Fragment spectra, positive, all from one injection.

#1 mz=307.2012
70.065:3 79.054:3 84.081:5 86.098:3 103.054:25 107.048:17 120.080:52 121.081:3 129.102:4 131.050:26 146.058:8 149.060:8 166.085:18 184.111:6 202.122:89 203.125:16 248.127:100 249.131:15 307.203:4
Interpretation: Likely formula C17H27N2O3 ([M]+, ion C17H27N2O3+). Retention 158 s.
Peaks: 307.203 C17H27N2O3+ (precursor); 248.127 C14H18NO3+; 202.122 C13H16NO+; 166.085 C9H12NO2+; 129.102 C6H13N2O+; 120.080 C8H10N+; 107.048 C7H7O+; 103.054 C8H7+; 84.081 C5H10N+
Chance of each structure for C17H27N2O3 [M]+: 0.17 C[N+](C)(C)CCCCC(=O)NC(Cc1ccccc1)C(=O)O (in silico); 0.83 something else

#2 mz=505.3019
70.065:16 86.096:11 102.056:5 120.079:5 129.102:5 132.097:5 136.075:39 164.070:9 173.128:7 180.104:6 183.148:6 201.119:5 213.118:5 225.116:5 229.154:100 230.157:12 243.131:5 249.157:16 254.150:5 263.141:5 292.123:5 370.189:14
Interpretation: [M+H]+ of C26H40N4O6; a weak lead is CCC(C)C(NC(=O)C1CCCN1C(=O)C(NC(=O)C(N)Cc1ccc(O)cc1)C(C)CC)C(=O)O or something close to it. Retention 211 s.
Peaks: 370.189 C21H26N2O4+•; 263.141 C19H19O+; 254.150 C12H20N3O3+; 229.154 C11H21N2O3+; 213.118 C5H17N4O5+; 183.148 C10H19N2O+; 173.128 C8H17N2O2+; 164.070 C9H10NO2+; 136.075 C8H10NO+; 129.102 C6H13N2O+; 86.096 C5H12N+; 70.065 C4H8N+

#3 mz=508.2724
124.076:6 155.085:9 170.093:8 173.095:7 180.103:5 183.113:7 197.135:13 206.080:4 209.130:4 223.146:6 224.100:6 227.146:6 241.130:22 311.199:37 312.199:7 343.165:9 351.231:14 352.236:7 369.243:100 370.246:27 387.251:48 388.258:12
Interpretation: Ion formula probably C27H42NO6S+. Retention 252 s.
Peaks: 388.258 C24H36O4+•; 387.251 C24H35O4+; 369.243 C21H37O3S+; 351.231 C24H31O2+; 312.199 C17H30NO2S+; 311.199 C21H27O2+; 241.130 C12H19NO4+•; 227.146 C13H23OS+; 223.146 C17H19+; 206.080 C11H12NO3+; 197.135 C12H21S+; 173.095 C12H13O+; 155.085 C12H11+; 124.076 C7H10NO+

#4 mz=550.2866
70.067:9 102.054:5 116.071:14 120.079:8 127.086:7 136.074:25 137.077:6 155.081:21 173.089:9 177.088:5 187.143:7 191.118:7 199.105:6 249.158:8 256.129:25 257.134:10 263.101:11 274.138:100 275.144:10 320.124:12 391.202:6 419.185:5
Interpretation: Ion formula probably C26H40N5O8+. Retention 171 s.
Peaks: 391.202 C24H27N2O3+; 320.124 C15H18N3O5+; 274.138 C11H20N3O5+; 263.101 C13H15N2O4+; 249.158 C14H21N2O2+; 191.118 C11H15N2O+; 187.143 C9H19N2O2+; 155.081 C7H11N2O2+; 136.074 C8H10NO+; 127.086 C6H11N2O+; 116.071 C5H10NO2+; 102.054 C4H8NO2+
Chance of each structure for C26H39N5O8 [M+H]+: 0.09 CC(C)CC(N)C(=O)NC(Cc1ccc(O)cc1)C(=O)N1CCCC1C(=O)NCC(=O)NC(C(=O)O)C(C)O (in silico); 0.07 CCC(C)C(NC(=O)C(N)Cc1ccc(O)cc1)C(=O)NC(C(=O)NCC(=O)N1CCCC1C(=O)O)C(C)O (in silico); 0.84 something else

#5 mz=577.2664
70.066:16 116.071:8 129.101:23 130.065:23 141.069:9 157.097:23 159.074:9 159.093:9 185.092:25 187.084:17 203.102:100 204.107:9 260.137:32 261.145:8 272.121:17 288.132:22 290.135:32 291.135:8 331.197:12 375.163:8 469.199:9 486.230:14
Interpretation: Low-mass fragments fit 141.069 C11H9+, 130.065 C9H8N+. Often a marker: 130.065 (indole methylene); isomers are possible. No formula scored well. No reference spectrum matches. Retention 164 s.

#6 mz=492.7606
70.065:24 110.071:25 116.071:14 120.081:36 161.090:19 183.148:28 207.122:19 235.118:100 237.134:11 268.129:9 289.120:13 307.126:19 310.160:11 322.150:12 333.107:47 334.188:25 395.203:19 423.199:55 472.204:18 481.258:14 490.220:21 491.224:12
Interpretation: Low-mass fragments fit 120.081 C8H10N+, 70.065 C4H8N+. Often a marker: 120.081 (phenylalanine immonium), 70.065 (proline immonium); isomers are possible. No formula scored well. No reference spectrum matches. Retention 209 s.

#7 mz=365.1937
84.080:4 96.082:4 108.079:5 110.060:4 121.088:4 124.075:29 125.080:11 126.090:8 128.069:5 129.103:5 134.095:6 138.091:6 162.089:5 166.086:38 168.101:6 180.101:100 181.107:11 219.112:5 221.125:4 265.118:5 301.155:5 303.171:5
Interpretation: Low-mass fragments fit 134.095 C9H12N+, 124.075 C7H10NO+. No formula scored well. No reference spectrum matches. Retention 184 s.

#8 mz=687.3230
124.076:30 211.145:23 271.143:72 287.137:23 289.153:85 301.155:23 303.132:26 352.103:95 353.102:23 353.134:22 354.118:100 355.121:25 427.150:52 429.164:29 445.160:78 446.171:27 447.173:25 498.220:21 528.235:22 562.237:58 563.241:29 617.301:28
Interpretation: No formula scored well. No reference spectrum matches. Retention 266 s.

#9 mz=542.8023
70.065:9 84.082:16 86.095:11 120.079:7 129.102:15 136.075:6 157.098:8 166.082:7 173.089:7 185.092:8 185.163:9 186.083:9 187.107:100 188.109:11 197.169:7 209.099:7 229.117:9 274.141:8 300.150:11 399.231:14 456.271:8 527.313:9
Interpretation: Low-mass fragments fit 129.102 C6H13N2O+, 70.065 C4H8N+. No formula scored well. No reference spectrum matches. Retention 175 s.

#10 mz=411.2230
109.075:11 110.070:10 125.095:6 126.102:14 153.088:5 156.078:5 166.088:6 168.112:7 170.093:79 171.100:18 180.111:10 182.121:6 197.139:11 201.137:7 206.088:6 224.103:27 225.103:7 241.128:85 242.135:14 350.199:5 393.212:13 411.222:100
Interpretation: Ion formula probably C19H31N4O6+. Another ion of the same compound would help confirm this. Retention 168 s.
Peaks: 411.222 C19H31N4O6+ (precursor); 393.212 C19H29N4O5+; 242.135 C10H18N4O3+•; 241.128 C10H17N4O3+; 224.103 C10H14N3O3+; 197.139 C9H17N4O+; 180.111 C9H14N3O+; 171.100 C9H15O3+; 170.093 C7H12N3O2+; 168.112 C8H14N3O+; 126.102 C6H12N3+; 125.095 C8H13O+; 110.070 C5H8N3+; 109.075 C6H9N2+

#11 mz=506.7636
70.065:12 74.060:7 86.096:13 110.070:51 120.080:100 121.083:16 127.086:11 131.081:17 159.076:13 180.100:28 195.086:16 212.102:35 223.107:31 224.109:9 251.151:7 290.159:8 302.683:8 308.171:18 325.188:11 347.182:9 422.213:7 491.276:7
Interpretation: Low-mass fragments fit 131.081 C5H11N2O2+, 127.086 C6H11N2O+, 120.080 C8H10N+, 110.070 C5H8N3+, 86.096 C5H12N+, 74.060 C3H8NO+, 70.065 C4H8N+. Often a marker: 120.080 (phenylalanine immonium), 110.070 (histidine immonium); isomers are possible. No formula scored well. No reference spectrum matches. Retention 220 s.

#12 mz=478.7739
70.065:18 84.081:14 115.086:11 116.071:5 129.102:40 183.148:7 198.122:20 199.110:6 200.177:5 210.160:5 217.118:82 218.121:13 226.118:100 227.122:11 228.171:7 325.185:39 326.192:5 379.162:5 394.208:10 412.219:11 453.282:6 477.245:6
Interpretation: Low-mass fragments fit 129.102 C6H13N2O+, 115.086 C5H11N2O+, 84.081 C5H10N+, 70.065 C4H8N+. Often a marker: 70.065 (proline immonium); isomers are possible. No formula scored well. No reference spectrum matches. Retention 166 s.

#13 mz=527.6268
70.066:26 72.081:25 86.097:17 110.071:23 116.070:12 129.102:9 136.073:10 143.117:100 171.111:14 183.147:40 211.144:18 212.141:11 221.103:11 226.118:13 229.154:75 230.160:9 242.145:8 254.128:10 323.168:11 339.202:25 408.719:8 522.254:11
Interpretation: Low-mass fragments fit 129.102 C6H13N2O+, 116.070 C5H10NO2+, 110.071 C5H8N3+, 72.081 C4H10N+. Often a marker: 110.071 (histidine immonium); isomers are possible. No formula scored well. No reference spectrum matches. Retention 179 s.

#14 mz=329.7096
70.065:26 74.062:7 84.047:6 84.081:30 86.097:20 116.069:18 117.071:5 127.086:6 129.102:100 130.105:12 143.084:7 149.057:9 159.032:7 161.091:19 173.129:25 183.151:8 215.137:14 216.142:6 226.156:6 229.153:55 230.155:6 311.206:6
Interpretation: Low-mass fragments fit 129.102 C6H13N2O+, 127.086 C6H11N2O+, 86.097 C5H12N+, 84.081 C5H10N+, 70.065 C4H8N+. Often a marker: 86.097 (leucine or isoleucine immonium), 84.081 (lysine or pipecolate immonium), 70.065 (proline immonium); isomers are possible. No formula scored well. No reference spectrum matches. Retention 174 s.

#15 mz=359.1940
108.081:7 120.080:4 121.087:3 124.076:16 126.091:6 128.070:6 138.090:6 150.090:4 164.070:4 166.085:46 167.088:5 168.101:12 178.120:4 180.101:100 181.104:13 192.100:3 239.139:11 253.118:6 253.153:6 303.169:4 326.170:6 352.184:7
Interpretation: Possibly a dimer of the ion at 180.101. Low-mass fragments fit 128.070 C6H10NO2+, 124.076 C7H10NO+, 108.081 C7H10N+. No formula scored well. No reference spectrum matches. Retention 184 s.

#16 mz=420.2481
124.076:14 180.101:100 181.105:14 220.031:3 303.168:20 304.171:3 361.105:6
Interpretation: Low-mass fragments fit 124.076 C7H10NO+. Ranked ion formulas (unconfirmed): C22H34N3O5+ (score 0.35, explains 65%). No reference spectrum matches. Retention 224 s.

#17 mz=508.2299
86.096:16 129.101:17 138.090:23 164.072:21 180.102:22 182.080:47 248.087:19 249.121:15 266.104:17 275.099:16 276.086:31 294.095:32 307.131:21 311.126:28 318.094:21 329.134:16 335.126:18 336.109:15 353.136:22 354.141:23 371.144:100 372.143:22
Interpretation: Low-mass fragments fit 86.096 C5H12N+. Often a marker: 86.096 (leucine or isoleucine immonium); isomers are possible. No formula scored well. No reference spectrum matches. Retention 197 s.

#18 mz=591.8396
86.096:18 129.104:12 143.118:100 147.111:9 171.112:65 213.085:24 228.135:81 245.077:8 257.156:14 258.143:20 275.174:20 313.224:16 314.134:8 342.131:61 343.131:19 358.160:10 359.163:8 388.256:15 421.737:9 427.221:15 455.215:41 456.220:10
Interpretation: Low-mass fragments fit 147.111 C6H15N2O2+, 143.118 C7H15N2O+, 86.096 C5H12N+. Often a marker: 86.096 (leucine or isoleucine immonium); isomers are possible. No formula scored well. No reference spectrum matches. Retention 212 s.

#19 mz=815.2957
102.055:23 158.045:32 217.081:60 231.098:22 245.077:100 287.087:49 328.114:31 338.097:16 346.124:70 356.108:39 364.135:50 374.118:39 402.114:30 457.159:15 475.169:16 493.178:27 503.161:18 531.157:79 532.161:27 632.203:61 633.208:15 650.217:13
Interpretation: Low-mass fragments fit 102.055 C4H8NO2+. No formula scored well. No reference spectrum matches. Retention 35 s.

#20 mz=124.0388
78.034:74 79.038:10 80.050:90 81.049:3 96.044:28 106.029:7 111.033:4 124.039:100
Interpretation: Likely nicotinic acid, O=C(O)c1cccnc1 (C6H5NO2, [M+H]+). Retention 19 s.
Peaks: 124.039 C6H6NO2+ (precursor); 106.029 C6H4NO+; 96.044 C5H6NO+; 80.050 C5H6N+; 78.034 C5H4N+
Chance of each structure for C6H5NO2 [M+H]+: 0.89 nicotinic acid, O=C(O)c1cccnc1; 0.11 something else

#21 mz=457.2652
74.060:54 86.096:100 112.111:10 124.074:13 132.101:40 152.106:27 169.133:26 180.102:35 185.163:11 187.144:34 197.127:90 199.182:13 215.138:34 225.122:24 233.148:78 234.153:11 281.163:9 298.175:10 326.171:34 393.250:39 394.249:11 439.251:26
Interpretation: Likely formula C21H36N4O7 ([M+H]+, ion C21H37N4O7+). Retention 230 s.
Peaks: 439.251 C21H35N4O6+; 298.175 C14H24N3O4+; 281.163 C18H21N2O+; 233.148 C10H21N2O4+; 225.122 C11H17N2O3+; 215.138 C10H19N2O3+; 197.127 C10H17N2O2+; 187.144 C9H19N2O2+; 185.163 C10H21N2O+; 180.102 C10H14NO2+; 169.133 C9H17N2O+; 152.106 C9H14NO+; 132.101 C6H14NO2+; 124.074 C5H8N4+•; 86.096 C5H12N+; 74.060 C3H8NO+

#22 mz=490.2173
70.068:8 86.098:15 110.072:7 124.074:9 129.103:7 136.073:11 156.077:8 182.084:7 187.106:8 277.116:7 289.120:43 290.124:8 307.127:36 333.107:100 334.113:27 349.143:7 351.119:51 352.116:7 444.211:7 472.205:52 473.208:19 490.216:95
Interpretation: Precursor loses H2O to 472.205. No formula scored well. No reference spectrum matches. Retention 205 s.

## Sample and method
Organism: Acinonyx jubatus
MS platform: maXis
This injection: material: feces; extract: 50% methanol; method: C18 UHPLC, maXis Q-TOF, positive mode; treatment: diet transition phase 3
Dataset: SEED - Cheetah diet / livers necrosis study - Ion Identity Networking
Keywords: cheetah, liver, diet, food, fecal
